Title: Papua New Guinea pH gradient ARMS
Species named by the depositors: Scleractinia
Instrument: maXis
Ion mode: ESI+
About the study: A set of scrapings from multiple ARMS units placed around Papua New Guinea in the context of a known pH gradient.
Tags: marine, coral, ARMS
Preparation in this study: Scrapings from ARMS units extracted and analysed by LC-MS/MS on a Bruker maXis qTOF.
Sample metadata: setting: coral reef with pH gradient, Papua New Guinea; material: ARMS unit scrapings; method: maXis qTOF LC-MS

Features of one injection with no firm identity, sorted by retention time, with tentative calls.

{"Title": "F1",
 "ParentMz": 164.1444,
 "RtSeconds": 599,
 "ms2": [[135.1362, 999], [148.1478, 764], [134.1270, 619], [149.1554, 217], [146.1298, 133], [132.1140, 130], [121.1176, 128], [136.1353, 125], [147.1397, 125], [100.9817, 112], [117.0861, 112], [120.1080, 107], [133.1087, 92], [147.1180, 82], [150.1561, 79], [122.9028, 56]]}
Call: Composition C11H18N+; not identified further. A better scan would help confirm this. Much of the strong signal is not assigned to this ion.

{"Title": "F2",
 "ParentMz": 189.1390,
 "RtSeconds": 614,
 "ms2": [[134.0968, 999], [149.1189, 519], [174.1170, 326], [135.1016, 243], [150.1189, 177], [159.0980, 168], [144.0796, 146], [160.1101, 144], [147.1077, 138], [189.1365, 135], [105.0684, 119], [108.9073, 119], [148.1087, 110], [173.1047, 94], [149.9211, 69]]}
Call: Ion C12H17N2+, likely [M+H]+ of C12H16N2; structure open. Estimated probability 0.86.
Annotated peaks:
105.0684 = C8H9+ loss of C4H8N2
134.0968 = C9H12N+ loss of C3H5N
144.0796 = C10H10N+ loss of C2H7N
160.1101 = C11H14N+ loss of CH3N
189.1365 = precursor

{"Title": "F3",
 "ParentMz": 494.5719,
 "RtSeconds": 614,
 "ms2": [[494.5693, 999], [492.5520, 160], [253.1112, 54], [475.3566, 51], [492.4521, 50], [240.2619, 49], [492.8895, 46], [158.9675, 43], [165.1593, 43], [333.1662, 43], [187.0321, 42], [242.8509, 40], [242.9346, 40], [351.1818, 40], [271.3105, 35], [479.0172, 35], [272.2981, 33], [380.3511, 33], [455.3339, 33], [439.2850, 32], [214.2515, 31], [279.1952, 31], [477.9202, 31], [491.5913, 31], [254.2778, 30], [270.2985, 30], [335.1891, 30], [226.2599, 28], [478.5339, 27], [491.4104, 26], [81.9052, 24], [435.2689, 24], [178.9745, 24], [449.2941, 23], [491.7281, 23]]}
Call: Tentative composition C34H72N+. A better scan would help confirm this.
